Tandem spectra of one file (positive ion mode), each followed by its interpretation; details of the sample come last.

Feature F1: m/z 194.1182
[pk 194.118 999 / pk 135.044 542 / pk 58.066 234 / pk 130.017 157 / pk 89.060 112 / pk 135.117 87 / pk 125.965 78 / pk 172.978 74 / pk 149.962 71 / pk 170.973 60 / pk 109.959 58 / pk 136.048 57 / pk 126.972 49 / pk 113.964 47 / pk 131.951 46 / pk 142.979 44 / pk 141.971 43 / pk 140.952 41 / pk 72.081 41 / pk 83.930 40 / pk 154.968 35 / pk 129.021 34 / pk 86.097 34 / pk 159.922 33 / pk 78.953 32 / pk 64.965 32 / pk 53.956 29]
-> Neutral losses: C3H9N to 135.044. Best ion formula, uncertain: C11H16NO2+. (p = 0.62). It comes off at 168 s.
Ranked candidates: (3-carboxyphenyl)methyl-trimethylazanium, C[N+](C)(C)Cc1cccc(C(=O)O)c1 as [M]+ (34%); (4-carboxyphenyl)methyl-trimethylazanium, C[N+](C)(C)Cc1ccc(C(=O)O)cc1 as [M]+ (12%); 1,3-Benzodioxolylbutanamine, CCC(N)Cc1ccc2c(c1)OCO2 as [M+H]+ (5%); none of these (49%)

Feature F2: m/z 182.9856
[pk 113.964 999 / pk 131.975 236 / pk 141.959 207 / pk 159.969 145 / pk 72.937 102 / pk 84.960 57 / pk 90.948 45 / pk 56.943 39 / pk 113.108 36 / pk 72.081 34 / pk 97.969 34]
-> Reads as inorganic or metal-containing ion. (p = 0.80). It comes off at 173 s.

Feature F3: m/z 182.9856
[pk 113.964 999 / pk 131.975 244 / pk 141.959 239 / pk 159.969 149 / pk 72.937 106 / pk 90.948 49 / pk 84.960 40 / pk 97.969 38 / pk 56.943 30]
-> Reads as inorganic or metal-containing ion. (p = 0.80). It comes off at 152 s.

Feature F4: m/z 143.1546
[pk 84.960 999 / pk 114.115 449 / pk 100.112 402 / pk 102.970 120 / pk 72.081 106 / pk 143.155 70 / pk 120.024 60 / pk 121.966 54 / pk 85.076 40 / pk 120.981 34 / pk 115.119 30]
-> Ion C8H19N2+, likely [M+H]+ of C8H18N2; structure open. Some main peaks are unassigned, so the spectrum may be mixed. It comes off at 166 s.

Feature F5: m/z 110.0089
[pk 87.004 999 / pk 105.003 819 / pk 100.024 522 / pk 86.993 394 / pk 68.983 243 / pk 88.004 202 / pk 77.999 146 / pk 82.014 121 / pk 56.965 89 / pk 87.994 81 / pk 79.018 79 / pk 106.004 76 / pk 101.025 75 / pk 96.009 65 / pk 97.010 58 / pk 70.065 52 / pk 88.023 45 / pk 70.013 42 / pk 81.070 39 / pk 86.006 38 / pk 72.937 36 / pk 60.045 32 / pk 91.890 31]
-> Likely magnesium adduct ion: MgC3H4NO2+. (p = 0.94). It comes off at 159 s.

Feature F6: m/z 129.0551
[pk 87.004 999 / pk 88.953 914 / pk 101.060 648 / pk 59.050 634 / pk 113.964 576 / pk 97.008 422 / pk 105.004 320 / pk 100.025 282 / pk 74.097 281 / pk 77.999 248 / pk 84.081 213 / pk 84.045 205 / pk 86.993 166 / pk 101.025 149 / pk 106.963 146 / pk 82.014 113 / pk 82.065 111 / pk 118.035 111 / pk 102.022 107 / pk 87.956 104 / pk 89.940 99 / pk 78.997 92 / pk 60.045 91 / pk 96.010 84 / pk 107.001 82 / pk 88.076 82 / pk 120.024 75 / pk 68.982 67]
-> Neutral losses: CO to 101.060. By mass alone: 101.060 C5H9O2+, 84.045 C4H6NO+, 60.045 C2H6NO+, 59.050 C3H7O+. It comes off at 166 s.

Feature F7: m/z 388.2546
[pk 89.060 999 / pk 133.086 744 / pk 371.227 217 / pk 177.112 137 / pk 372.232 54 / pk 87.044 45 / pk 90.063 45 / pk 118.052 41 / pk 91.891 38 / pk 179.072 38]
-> Neutral losses: NH3 to 371.227. [M+NH4]+ of C16H34O9, probably Octaethylene glycol, OCCOCCOCCOCCOCCOCCOCCOCCO. Likely class: Organooxygen compounds. (p = 0.90). It comes off at 148 s.
Ranked candidates for C16H34O9 [M+NH4]+: Octaethylene glycol, OCCOCCOCCOCCOCCOCCOCCOCCO (90%); none of these (10%)

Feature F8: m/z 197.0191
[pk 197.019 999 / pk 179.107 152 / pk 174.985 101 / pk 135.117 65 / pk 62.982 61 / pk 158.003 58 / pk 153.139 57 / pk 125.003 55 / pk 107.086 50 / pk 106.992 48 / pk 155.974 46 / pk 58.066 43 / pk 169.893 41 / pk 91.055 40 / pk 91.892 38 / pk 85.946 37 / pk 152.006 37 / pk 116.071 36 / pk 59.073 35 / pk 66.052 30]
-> Unassigned. It comes off at 172 s.

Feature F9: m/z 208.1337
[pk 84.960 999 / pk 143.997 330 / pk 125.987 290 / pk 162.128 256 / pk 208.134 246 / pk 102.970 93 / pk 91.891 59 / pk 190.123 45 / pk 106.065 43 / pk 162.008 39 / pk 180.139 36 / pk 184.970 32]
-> Neutral losses: CH2O2 to 162.128. Best ion formula, uncertain: C12H18NO2+. This spectrum alone may not be enough to confirm it. Some main peaks are unassigned, so the spectrum may be mixed. It comes off at 150 s.

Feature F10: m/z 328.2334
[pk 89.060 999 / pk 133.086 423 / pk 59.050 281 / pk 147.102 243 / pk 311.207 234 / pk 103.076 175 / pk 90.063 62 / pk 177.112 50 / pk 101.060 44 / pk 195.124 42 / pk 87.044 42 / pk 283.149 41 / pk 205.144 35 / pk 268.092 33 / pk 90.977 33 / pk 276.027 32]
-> Neutral losses: NH3 to 311.207. Tentatively COCCOCCOCCOCCOCCOCCOC (C14H30O7, [M+NH4]+). Likely class: Organooxygen compounds. (p = 0.60). It comes off at 152 s.
Ranked candidates for C14H30O7 [M+NH4]+: COCCOCCOCCOCCOCCOCCOC (60%); none of these (40%)

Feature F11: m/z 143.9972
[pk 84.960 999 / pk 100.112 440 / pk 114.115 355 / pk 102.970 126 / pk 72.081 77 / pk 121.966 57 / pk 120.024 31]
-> No annotation. It comes off at 164 s.

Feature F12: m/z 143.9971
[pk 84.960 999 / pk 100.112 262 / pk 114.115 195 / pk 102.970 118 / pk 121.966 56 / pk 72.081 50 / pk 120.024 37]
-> Unknown. It comes off at 141 s.

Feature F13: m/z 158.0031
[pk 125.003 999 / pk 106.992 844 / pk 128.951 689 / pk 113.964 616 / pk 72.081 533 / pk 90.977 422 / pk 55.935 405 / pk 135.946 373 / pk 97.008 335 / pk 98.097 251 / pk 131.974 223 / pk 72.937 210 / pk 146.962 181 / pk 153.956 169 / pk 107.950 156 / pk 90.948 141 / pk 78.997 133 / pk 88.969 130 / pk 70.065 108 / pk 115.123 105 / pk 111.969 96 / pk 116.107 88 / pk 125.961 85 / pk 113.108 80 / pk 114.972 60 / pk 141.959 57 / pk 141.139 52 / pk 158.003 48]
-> Reads as inorganic or metal-containing ion. A better scan would help confirm this. (p = 0.78). It comes off at 167 s.

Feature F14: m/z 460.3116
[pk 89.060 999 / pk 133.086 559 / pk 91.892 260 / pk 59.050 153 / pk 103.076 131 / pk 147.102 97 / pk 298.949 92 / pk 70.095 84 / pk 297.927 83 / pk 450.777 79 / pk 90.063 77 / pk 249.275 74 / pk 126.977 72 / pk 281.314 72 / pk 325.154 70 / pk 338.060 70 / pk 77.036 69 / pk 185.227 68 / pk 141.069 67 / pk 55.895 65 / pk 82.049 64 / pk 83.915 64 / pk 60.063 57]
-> Best ion formula, uncertain: C20H46NO10+. (p = 0.51). It comes off at 169 s.
Ranked candidates for C20H42O10 [M+NH4]+: COCCOCCOCCOCCCOCCOCCOCCOCCOCCO (in silico) (9%); COCCOCCOCCOCCOCCOCCOCCOCCOCCOC (8%); none of these (83%)

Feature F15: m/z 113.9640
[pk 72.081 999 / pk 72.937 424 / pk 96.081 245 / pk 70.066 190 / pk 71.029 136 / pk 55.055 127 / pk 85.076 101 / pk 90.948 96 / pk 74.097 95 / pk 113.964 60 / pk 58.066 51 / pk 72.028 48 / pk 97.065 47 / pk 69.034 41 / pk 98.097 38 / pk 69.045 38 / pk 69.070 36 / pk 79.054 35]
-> Unassigned. It comes off at 150 s.

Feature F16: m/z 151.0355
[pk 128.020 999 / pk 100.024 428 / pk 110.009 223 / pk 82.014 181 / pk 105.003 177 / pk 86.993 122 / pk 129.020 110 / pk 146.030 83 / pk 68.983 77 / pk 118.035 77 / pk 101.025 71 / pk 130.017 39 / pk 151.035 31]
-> Likely magnesium adduct ion: MgC5H7N2O2+. (p = 0.79). It comes off at 161 s.

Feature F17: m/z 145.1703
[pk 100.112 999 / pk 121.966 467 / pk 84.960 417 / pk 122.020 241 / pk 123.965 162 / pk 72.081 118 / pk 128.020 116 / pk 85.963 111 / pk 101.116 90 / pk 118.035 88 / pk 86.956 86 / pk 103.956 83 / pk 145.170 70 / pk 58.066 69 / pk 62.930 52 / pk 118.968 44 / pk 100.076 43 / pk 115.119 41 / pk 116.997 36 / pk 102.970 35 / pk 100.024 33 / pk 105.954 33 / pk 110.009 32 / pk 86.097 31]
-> Neutral losses: C2H7N to 100.112. Ion C8H21N2+, likely [M+H]+ of C8H20N2; structure open. Some main peaks are unassigned, so the spectrum may be mixed. It comes off at 147 s.

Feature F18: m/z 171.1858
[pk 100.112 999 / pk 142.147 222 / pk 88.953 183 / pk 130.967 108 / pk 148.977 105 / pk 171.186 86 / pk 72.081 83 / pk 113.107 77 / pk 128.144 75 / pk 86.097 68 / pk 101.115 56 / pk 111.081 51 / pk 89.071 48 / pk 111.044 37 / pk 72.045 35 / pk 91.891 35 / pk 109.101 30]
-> Ion C10H23N2+, likely [M+H]+ of C10H22N2; structure open. (p = 0.87). It comes off at 165 s.
Ranked candidates for C10H22N2 [M+H]+: N,N,N',N'-tetraethylethene-1,2-diamine, CCN(C=CN(CC)CC)CC (17%); none of these (83%)

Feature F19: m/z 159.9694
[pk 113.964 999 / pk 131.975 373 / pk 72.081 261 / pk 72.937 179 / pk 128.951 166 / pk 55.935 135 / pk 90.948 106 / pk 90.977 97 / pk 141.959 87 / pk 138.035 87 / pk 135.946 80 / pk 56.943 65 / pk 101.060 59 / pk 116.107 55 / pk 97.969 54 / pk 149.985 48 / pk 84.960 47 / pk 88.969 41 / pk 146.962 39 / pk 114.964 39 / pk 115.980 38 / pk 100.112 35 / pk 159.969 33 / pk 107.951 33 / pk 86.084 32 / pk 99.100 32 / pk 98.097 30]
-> Reads as inorganic or metal-containing ion. (p = 0.80). It comes off at 170 s.

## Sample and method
Species: Homo sapiens
MS platform: Q Exactive
Study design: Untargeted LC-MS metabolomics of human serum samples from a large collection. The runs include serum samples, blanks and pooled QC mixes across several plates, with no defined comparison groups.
Material: serum
Project: U19 T1000 Serum Untargeted Metabolomics
MassIVE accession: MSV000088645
